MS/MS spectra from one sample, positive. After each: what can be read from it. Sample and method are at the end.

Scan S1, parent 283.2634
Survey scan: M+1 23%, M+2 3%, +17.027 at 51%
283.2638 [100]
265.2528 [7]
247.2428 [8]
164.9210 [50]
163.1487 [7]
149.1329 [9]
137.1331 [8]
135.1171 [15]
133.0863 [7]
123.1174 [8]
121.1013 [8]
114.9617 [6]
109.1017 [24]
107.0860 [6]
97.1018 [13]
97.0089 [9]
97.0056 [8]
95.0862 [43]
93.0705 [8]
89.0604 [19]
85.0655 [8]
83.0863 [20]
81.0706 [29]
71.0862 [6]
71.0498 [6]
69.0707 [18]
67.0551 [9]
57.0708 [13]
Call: Ion C18H35O2+, likely [M+H]+ of C18H34O2; structure open. Elutes at 3.3 min. Energy setting: 27.5.
Peak assignments: m/z 283.2638 precursor | m/z 265.2528 C18H33O+ | m/z 247.2428 C18H31+ | m/z 149.1329 C11H17+ | m/z 137.1331 C10H17+ | m/z 135.1171 C10H15+ | m/z 123.1174 C9H15+ | m/z 121.1013 C9H13+ | m/z 109.1017 C8H13+ | m/z 107.0860 C8H11+ | m/z 97.1018 C7H13+ | m/z 95.0862 C7H11+ | m/z 93.0705 C7H9+ | m/z 85.0655 C5H9O+ | m/z 83.0863 C6H11+ | m/z 81.0706 C6H9+ | m/z 71.0862 C5H11+ | m/z 71.0498 C4H7O+ | m/z 69.0707 C5H9+ | m/z 67.0551 C5H7+ | m/z 57.0708 C4H9+

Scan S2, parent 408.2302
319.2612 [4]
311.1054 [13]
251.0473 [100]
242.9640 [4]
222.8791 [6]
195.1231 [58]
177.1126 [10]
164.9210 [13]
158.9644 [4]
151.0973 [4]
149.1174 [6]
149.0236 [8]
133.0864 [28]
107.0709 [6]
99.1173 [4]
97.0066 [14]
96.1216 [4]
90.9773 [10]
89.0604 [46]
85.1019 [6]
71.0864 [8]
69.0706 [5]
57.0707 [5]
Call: By mass alone: 149.1174 C7H17O3+, 133.0864 C6H13O3+, 107.0709 C4H11O3+, 89.0604 C4H9O2+. No confident formula. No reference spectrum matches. The spectrum may be mixed. Elutes at 3.3 min. Energy setting: 27.5.

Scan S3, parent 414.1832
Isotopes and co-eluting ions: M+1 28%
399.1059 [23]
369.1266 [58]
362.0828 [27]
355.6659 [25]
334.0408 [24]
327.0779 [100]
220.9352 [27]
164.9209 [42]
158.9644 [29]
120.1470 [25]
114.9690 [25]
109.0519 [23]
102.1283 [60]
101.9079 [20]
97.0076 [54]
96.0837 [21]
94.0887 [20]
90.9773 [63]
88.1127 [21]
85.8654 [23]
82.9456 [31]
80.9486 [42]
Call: Losses from the precursor: C2H7N to 369.1266. By mass alone: 102.1283 C6H16N+, 88.1127 C5H14N+. No confident formula. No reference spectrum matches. Elutes at 3.4 min. Energy setting: 27.5.

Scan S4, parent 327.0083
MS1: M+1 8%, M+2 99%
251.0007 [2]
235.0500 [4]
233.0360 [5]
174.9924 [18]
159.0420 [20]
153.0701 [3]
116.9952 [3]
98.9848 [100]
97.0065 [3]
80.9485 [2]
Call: Best ion formula, uncertain: C9H19Cl3O4P+. Elutes at 3.4 min. Energy setting: 27.5.

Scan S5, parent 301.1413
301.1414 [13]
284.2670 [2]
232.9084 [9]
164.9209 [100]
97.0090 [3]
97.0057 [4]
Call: Ion formula C16H22NaO4+; adduct and structure open. This ion alone may not settle the call. Much of the strong signal is not assigned to this ion. The spectrum may be mixed. Elutes at 3.3 min. Energy setting: 27.5.

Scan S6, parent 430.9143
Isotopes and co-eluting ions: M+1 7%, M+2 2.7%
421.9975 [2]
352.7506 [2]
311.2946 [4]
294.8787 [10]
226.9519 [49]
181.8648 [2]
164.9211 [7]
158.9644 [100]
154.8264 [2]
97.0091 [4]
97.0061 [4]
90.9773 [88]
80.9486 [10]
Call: Probably not a sample metabolite as such: salt cluster ion, C6H6O12Na7+. Elutes at 3.3 min. Energy setting: 27.5.

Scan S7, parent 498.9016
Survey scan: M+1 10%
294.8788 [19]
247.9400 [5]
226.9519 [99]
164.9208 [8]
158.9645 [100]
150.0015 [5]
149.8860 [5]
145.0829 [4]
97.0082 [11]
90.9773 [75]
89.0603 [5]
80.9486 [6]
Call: Reads as inorganic or metal-containing ion. Elutes at 3.4 min. Energy setting: 27.5.

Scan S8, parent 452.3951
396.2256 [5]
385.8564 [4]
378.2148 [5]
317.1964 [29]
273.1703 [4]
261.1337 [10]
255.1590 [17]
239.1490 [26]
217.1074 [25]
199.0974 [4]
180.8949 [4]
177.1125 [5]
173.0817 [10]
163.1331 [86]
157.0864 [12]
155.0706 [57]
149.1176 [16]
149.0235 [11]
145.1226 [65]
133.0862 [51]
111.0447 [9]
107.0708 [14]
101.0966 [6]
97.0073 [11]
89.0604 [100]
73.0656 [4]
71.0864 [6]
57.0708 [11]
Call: Ion C24H54NO6+, likely [M+NH4]+ of C24H50O6; structure open. The spectrum may be mixed. Elutes at 3.4 min. Energy setting: 27.5.
Peak assignments: m/z 239.1490 C10H23O6+ | m/z 173.0817 C8H13O4+ | m/z 163.1331 C8H19O3+ | m/z 157.0864 C8H13O3+ | m/z 155.0706 C8H11O3+ | m/z 149.1176 C7H17O3+ | m/z 145.1226 C8H17O2+ | m/z 111.0447 C6H7O2+ | m/z 107.0708 C4H11O3+ | m/z 101.0966 C6H13O+ | m/z 73.0656 C4H9O+ | m/z 71.0864 C5H11+ | m/z 57.0708 C4H9+
Structure candidates for C24H50O6 [M+NH4]+, most likely first: CCCCCCCCCCCCCCOCCOCCOCCOCCOCCO 0.19 | CCCCCCCCCCOCCOCCOCCOCCOCCOCCCC 0.09 | none of these 0.72

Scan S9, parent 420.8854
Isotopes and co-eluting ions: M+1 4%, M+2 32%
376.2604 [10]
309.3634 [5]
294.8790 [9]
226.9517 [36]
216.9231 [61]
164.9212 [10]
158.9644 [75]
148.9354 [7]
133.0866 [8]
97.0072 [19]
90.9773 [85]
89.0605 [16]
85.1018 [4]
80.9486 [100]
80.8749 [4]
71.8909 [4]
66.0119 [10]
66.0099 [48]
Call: Reads as inorganic or metal-containing ion. Elutes at 3.3 min. Energy setting: 27.5.

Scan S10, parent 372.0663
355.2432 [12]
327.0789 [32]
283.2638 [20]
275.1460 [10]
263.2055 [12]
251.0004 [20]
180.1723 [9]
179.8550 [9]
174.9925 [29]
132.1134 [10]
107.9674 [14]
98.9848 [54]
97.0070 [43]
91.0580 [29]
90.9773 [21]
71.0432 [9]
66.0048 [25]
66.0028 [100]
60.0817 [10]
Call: Reads as inorganic or metal-containing ion. This scan alone may not settle the call. The spectrum may be mixed. Elutes at 3.3 min. Energy setting: 27.5.

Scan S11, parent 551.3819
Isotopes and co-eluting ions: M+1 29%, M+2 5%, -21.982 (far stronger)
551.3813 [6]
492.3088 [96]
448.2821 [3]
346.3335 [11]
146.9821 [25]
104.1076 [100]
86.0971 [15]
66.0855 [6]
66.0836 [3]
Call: Losses from the precursor: C3H9N to 492.3088. By mass alone: 104.1076 C5H14NO+, 86.0971 C5H12N+. No confident formula. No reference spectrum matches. Elutes at 3.3 min. Energy setting: 27.5.

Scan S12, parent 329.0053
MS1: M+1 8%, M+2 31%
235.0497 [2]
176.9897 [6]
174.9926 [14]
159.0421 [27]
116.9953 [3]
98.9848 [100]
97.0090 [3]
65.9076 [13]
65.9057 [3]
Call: Best ion formula, uncertain: C9H19Cl3O4P+. The selected precursor is its M+2 isotope peak. Elutes at 3.4 min. Energy setting: 27.5.

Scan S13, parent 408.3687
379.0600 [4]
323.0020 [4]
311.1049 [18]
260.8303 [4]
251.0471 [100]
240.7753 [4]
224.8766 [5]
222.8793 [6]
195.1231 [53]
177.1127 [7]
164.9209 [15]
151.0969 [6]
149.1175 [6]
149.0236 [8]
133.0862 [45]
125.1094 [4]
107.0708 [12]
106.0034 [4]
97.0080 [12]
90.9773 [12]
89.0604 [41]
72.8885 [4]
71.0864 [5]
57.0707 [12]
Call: Best ion formula, uncertain: C22H50NO5+. The spectrum may be mixed. Elutes at 3.4 min. Energy setting: 27.5.
Peak assignments: m/z 195.1231 C8H19O5+ | m/z 151.0969 C6H15O4+ | m/z 149.1175 C7H17O3+ | m/z 107.0708 C4H11O3+ | m/z 71.0864 C5H11+ | m/z 57.0707 C4H9+
Structure candidates for C22H46O5 [M+NH4]+, most likely first: 2-[2-[2-(2-tetradecoxyethoxy)ethoxy]ethoxy]ethanol, CCCCCCCCCCCCCCOCCOCCOCCOCCO 0.39 | CCCCCCCCCCCCC(C)OCCOCCOCCOCCO (in silico) 0.03 | none of these 0.58

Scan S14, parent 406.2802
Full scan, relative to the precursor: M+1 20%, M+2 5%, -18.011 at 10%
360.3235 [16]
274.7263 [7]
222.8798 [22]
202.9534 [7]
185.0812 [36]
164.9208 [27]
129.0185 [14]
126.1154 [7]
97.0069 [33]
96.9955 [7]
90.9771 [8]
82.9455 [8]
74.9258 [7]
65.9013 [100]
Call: Best ion formula, uncertain: C20H40NO7+. This spectrum alone may not be enough to confirm it. Much of the strong signal is not assigned to this ion. Elutes at 3.4 min. Energy setting: 27.5.

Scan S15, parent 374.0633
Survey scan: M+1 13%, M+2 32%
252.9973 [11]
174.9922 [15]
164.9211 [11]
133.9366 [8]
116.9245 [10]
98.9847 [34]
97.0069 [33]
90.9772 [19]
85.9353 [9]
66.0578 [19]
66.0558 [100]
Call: Reads as inorganic or metal-containing ion. This scan alone may not settle the call. Elutes at 3.3 min. Energy setting: 27.5.

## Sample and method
Organism or sample type: Homo sapiens
Acquired on: Thermo Q Exactive Orbitrap
Run details: strain: TERT-hWA; extract: ACN phase; treatment: adipogenic differentiation cocktail; method: ACN phase; reversed phase C18; positive mode; time: day 6; material: Adipocyte spheroids
Dataset: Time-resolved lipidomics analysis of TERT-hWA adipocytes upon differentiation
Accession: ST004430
